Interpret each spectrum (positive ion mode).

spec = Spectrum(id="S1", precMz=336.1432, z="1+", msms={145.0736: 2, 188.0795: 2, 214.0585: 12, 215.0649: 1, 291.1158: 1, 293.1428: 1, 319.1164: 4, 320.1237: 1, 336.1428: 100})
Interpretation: Likely formula C16H19N5O2 ([M+Na]+, ion C16H19N5NaO2+). (p = 0.87). Retention 114 s.
Fragment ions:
m/z 336.1428 C16H19N5NaO2+ precursor
m/z 319.1164 C16H16N4NaO2+
m/z 214.0585 C9H9N3NaO2+
m/z 188.0795 C8H11N3NaO+
m/z 145.0736 C7H10N2Na+

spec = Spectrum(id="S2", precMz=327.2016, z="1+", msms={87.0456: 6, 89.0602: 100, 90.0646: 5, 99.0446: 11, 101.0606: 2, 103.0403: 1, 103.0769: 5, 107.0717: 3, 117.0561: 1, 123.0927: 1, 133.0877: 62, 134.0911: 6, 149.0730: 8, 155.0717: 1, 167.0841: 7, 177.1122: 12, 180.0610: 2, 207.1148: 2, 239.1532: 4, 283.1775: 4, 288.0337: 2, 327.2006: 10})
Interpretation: [M+H]+ of C14H30O8, probably heptaethylene glycol, OCCOCCOCCOCCOCCOCCOCCO. Class: Organooxygen compounds. A better scan would help confirm this. (p = 0.78). Retention 119 s.
Structure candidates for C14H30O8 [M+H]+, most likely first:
0.78 heptaethylene glycol, OCCOCCOCCOCCOCCOCCOCCO
0.22 not listed
Fragment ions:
m/z 327.2006 C14H31O8+ precursor
m/z 177.1122 C8H17O4+
m/z 99.0446 C5H7O2+
m/z 89.0602 C4H9O2+

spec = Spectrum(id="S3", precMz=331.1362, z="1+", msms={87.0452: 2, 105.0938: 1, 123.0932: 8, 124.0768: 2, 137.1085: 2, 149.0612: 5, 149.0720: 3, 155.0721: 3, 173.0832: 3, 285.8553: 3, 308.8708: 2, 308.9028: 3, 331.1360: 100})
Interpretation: Tentative composition C13H24NaO8+. Another ion of the same compound would help confirm this. Retention 113 s.

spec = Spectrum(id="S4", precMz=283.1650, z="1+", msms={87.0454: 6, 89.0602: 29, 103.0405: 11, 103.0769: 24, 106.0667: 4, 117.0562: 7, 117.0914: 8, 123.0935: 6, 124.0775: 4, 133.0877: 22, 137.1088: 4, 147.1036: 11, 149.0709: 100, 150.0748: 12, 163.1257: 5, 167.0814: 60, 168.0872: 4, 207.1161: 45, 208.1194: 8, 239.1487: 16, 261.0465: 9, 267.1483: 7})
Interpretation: Likely formula C14H22N2O4 ([M+H]+, ion C14H23N2O4+). Class: Benzene and substituted derivatives. A better scan would help confirm this. (p = 0.90). Retention 115 s.
Fragment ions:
m/z 167.0814 C8H11N2O2+
m/z 149.0709 C8H9N2O+
m/z 147.1036 C10H13N+•
m/z 117.0914 C6H13O2+

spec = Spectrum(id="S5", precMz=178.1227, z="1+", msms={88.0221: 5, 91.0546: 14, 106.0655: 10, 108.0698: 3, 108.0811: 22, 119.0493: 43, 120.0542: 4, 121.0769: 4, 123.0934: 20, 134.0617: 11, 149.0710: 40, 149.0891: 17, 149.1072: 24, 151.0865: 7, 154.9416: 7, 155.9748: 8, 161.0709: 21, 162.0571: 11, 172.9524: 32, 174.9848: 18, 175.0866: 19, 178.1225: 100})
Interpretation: Tentative composition C11H16NO+. Some main peaks are unassigned, so the spectrum may be mixed. Retention 114 s.

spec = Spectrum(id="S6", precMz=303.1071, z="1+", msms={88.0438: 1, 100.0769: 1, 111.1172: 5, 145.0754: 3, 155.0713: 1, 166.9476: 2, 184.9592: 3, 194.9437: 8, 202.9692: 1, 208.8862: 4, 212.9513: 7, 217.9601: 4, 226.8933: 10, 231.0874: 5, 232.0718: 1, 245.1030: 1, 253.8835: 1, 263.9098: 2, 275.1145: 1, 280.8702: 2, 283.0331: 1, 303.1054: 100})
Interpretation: Tentative composition C12H16N4NaO4+. A better scan would help confirm this. Retention 113 s.

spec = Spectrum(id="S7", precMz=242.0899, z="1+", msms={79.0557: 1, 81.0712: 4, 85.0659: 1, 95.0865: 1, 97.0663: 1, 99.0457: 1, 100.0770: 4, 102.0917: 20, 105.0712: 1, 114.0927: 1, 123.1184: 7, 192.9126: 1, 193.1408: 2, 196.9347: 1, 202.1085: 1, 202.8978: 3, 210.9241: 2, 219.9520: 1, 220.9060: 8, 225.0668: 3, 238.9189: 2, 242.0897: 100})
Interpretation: Composition C11H13N3NaO2+; not identified further. Another ion of the same compound would help confirm this. Retention 119 s.

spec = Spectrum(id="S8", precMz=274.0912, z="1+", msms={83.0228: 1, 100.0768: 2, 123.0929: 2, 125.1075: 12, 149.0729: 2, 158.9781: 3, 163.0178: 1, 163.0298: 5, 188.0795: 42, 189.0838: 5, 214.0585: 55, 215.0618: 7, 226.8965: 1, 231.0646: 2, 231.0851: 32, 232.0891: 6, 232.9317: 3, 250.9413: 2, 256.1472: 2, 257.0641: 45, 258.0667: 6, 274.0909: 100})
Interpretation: Tentative composition C10H13N5NaO3+. (p = 0.59). Retention 119 s.
Fragment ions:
m/z 274.0909 C10H13N5NaO3+ precursor
m/z 257.0641 C10H10N4NaO3+
m/z 231.0851 C9H12N4NaO2+
m/z 214.0585 C9H9N3NaO2+
m/z 188.0795 C8H11N3NaO+
m/z 125.1075 C7H13N2+

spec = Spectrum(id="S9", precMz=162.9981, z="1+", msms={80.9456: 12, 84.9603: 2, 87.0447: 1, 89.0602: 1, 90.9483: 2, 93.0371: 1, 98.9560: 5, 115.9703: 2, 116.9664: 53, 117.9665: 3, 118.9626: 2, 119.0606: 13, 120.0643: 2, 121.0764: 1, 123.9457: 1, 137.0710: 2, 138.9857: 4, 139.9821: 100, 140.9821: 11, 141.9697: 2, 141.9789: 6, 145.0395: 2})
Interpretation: Reads as inorganic or metal-containing ion. (p = 0.80). Retention 118 s.

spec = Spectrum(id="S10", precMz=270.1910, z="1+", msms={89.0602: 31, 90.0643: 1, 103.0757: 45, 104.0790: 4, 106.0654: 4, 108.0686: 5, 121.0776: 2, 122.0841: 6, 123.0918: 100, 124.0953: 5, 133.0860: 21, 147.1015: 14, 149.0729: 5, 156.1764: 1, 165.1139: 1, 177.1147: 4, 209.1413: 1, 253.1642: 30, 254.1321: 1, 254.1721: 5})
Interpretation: Composition C11H28NO6+; not identified further. (p = 1.00). Retention 112 s.
Fragment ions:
m/z 253.1642 C11H25O6+
m/z 147.1015 C7H15O3+
m/z 103.0757 C5H11O2+
m/z 89.0602 C4H9O2+

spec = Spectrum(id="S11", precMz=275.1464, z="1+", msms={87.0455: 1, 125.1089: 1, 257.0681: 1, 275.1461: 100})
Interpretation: Composition C11H24NaO6+; not identified further. Another ion of the same compound would help confirm this. Retention 115 s.

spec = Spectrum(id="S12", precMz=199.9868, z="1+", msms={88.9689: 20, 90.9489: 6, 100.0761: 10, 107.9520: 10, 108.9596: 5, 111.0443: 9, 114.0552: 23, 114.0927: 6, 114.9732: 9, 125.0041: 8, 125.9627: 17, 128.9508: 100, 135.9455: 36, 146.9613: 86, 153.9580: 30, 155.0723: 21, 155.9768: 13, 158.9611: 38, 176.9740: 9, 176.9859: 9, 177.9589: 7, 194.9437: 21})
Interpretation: Reads as inorganic or metal-containing ion. (p = 0.80). Retention 112 s.

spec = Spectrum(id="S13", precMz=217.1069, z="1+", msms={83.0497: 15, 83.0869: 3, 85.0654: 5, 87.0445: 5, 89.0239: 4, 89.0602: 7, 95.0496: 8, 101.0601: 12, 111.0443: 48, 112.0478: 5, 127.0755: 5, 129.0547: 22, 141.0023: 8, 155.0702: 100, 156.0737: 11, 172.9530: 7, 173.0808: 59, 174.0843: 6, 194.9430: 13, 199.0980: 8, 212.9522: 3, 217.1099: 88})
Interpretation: Candidate ion formulas, none certain: C10H17O5+ 0.87. Top candidate: [M+H]+ of C10H16O5. Under C10H17O5+: peaks explained: 199.0980 C10H15O4+, 173.0808 C8H13O4+, 129.0547 C6H9O3+, 127.0755 C7H11O2+, 111.0443 C6H7O2+, 101.0601 C5H9O2+, 95.0496 C6H7O+, 89.0602 C4H9O2+, 89.0239 C3H5O3+, 87.0445 C4H7O2+, 85.0654 C5H9O+, 83.0497 C5H7O+. Retention 112 s.

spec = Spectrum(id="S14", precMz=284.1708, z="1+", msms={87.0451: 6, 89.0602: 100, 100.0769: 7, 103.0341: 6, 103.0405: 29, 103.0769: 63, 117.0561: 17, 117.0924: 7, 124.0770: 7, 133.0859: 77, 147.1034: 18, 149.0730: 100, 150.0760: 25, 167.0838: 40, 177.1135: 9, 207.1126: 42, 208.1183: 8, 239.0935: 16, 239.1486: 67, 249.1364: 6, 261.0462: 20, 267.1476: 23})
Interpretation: Composition C11H26NO7+; not identified further. A better scan would help confirm this. Retention 114 s.

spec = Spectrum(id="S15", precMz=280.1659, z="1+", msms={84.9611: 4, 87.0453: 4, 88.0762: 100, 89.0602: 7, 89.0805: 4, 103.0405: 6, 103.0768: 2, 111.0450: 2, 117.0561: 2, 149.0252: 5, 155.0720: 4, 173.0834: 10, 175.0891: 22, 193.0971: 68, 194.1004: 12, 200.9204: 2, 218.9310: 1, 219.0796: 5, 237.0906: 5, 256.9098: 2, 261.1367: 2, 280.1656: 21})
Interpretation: Low-mass fragments fit 89.0602 C4H9O2+, 88.0762 C4H10NO+. Candidate ion formulas, none certain: C14H22N3O3+ 0.25. Retention 115 s.

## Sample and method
Source: Homo sapiens
Mass spectrometer: Q Exactive
Study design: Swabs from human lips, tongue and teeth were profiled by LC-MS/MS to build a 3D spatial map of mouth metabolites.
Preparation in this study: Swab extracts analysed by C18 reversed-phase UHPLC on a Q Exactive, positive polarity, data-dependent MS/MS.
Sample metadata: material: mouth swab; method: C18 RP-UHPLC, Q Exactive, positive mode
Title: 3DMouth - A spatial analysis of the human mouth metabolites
